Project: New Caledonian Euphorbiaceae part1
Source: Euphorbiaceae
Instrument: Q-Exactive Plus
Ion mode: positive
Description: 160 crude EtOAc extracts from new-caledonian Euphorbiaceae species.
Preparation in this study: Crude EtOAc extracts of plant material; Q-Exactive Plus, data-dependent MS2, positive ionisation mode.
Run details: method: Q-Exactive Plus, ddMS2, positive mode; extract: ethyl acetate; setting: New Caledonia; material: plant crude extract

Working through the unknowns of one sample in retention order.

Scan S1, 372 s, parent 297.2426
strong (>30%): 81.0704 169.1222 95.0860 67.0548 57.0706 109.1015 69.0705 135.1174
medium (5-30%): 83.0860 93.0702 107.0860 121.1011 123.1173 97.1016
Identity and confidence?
Small ions: 169.1222 C10H17O2+, 123.1173 C9H15+, 109.1015 C8H13+, 107.0860 C8H11+, 97.1016 C7H13+, 95.0860 C7H11+, 93.0702 C7H9+, 83.0860 C6H11+, 81.0704 C6H9+, 69.0705 C5H9+, 67.0548 C5H7+.

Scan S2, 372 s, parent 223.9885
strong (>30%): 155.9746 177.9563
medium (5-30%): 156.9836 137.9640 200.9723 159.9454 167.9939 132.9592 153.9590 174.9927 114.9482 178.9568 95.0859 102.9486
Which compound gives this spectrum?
Likely inorganic or metal-containing ion.

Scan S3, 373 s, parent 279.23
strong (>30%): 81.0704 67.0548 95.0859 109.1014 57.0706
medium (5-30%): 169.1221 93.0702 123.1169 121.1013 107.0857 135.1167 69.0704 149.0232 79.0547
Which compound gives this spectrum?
Small ions: 169.1221 C10H17O2+, 123.1169 C9H15+, 79.0547 C6H7+, 69.0704 C5H9+, 67.0548 C5H7+.

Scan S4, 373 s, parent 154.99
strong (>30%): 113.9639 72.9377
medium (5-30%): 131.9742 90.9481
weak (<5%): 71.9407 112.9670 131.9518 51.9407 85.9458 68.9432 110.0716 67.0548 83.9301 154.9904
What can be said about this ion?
Likely inorganic or metal-containing ion.

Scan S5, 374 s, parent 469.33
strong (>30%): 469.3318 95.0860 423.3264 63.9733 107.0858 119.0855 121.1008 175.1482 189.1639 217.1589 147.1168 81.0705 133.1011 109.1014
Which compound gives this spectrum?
Small ions: 147.1168 C11H15+, 119.0855 C9H11+, 109.1014 C8H13+, 107.0858 C8H11+, 95.0860 C7H11+, 81.0705 C6H9+.

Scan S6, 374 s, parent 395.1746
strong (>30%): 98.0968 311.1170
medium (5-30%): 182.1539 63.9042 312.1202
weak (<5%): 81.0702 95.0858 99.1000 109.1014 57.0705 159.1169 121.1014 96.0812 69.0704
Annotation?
Small ions: 98.0968 C6H12N+.

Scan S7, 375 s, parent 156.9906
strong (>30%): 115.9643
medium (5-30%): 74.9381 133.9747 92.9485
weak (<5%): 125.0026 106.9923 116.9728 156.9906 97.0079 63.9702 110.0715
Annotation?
Likely inorganic or metal-containing ion.

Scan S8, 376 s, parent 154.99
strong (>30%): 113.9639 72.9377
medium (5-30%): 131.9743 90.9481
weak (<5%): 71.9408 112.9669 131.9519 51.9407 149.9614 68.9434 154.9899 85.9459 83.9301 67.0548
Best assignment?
Likely inorganic or metal-containing ion.

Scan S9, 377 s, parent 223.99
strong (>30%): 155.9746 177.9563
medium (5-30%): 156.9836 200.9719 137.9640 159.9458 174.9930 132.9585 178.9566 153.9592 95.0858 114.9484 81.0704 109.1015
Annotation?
Likely inorganic or metal-containing ion.

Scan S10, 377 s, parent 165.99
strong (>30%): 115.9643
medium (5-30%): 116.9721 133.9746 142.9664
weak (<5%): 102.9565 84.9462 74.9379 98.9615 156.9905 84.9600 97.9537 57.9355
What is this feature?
Likely inorganic or metal-containing ion.

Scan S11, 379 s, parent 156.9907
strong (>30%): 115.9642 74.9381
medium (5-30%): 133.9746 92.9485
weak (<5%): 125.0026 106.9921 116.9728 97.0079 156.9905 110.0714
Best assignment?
Likely inorganic or metal-containing ion.

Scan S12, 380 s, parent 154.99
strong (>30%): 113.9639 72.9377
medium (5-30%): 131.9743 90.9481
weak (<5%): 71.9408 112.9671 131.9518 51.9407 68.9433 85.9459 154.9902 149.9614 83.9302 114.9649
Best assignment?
Likely inorganic or metal-containing ion.

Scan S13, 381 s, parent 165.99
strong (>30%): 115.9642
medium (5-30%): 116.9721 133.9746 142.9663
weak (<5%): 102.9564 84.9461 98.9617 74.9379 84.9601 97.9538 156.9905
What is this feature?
Likely inorganic or metal-containing ion.

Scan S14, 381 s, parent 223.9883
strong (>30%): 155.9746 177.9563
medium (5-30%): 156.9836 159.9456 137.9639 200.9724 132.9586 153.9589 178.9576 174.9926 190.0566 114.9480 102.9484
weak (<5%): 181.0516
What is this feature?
Likely inorganic or metal-containing ion.

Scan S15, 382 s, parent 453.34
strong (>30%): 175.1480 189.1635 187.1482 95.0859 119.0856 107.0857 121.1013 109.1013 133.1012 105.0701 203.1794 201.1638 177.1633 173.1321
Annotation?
Small ions: 173.1321 C13H17+, 119.0856 C9H11+, 109.1013 C8H13+, 107.0857 C8H11+, 105.0701 C8H9+, 95.0859 C7H11+.

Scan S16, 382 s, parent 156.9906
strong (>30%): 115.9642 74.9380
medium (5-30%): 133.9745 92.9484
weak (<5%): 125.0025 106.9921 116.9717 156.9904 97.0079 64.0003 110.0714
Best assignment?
Likely inorganic or metal-containing ion.

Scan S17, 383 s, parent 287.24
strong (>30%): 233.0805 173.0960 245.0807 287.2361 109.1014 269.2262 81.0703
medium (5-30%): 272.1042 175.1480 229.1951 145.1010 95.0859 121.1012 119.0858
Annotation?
Small ions: 81.0703 C6H9+.

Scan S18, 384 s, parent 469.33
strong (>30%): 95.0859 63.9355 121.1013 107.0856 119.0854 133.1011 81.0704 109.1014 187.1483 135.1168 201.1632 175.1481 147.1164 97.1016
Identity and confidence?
Small ions: 119.0854 C9H11+, 109.1014 C8H13+, 107.0856 C8H11+, 97.1016 C7H13+, 95.0859 C7H11+, 81.0704 C6H9+.

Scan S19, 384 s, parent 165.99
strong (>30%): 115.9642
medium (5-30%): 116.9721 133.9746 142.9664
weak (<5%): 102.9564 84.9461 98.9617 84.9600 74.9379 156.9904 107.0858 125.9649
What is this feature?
Likely inorganic or metal-containing ion.

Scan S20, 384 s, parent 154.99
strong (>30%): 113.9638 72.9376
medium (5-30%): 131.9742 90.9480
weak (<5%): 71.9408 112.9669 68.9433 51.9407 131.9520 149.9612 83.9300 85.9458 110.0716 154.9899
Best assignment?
Likely inorganic or metal-containing ion.

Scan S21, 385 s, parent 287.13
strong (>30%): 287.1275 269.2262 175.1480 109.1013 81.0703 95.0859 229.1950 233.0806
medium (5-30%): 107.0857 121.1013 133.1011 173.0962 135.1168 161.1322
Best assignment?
Small ions: 161.1322 C12H17+, 109.1013 C8H13+, 107.0857 C8H11+, 95.0859 C7H11+, 81.0703 C6H9+.

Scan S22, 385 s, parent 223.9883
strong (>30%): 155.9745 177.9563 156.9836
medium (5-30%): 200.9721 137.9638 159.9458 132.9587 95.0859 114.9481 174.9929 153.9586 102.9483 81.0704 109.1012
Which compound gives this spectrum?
Likely inorganic or metal-containing ion.

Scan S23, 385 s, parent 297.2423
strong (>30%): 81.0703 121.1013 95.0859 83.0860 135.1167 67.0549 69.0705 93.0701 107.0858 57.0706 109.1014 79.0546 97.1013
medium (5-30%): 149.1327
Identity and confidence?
Small ions: 149.1327 C11H17+, 109.1014 C8H13+, 107.0858 C8H11+, 97.1013 C7H13+, 95.0859 C7H11+, 93.0701 C7H9+, 83.0860 C6H11+, 81.0703 C6H9+, 79.0546 C6H7+, 69.0705 C5H9+, 67.0549 C5H7+.

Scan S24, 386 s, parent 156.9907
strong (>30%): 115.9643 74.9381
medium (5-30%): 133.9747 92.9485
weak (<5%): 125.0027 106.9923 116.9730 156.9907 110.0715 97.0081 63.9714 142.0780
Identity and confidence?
Likely inorganic or metal-containing ion.

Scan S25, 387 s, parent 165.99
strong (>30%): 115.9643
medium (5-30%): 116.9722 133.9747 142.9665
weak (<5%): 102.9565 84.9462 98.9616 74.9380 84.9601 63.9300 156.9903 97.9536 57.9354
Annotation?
Likely inorganic or metal-containing ion.

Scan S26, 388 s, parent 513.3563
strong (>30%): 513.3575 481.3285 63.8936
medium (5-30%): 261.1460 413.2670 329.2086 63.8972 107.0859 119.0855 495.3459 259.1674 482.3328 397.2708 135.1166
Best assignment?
Small ions: 119.0855 C9H11+, 107.0859 C8H11+.

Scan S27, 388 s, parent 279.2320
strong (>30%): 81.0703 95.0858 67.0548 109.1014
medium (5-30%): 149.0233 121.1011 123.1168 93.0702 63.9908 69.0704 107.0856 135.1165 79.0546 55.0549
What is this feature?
Small ions: 123.1168 C9H15+, 109.1014 C8H13+, 107.0856 C8H11+, 95.0858 C7H11+, 93.0702 C7H9+, 81.0703 C6H9+, 79.0546 C6H7+, 69.0704 C5H9+, 67.0548 C5H7+.

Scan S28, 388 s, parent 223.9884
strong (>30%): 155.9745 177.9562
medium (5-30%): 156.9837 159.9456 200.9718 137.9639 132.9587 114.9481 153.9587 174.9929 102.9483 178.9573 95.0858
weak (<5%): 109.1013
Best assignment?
Likely inorganic or metal-containing ion.

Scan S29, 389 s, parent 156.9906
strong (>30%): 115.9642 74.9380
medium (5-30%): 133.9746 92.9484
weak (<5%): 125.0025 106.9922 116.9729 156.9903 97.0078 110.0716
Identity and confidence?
Likely inorganic or metal-containing ion.
